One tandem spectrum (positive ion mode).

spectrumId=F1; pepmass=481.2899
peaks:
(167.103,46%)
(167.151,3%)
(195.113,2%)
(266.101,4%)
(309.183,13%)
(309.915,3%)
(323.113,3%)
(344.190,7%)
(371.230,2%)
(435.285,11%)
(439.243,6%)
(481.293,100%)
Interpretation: Losses from the precursor: C3H6 to 439.243, CH2O2 to 435.285. Observed at 7.5 min.

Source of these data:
Species: Rosmarinus officinalis
Acquired on: Maxis II qTOF
This injection: method: Maxis II qTOF; setting: plant zone 2; material: leaf
Project: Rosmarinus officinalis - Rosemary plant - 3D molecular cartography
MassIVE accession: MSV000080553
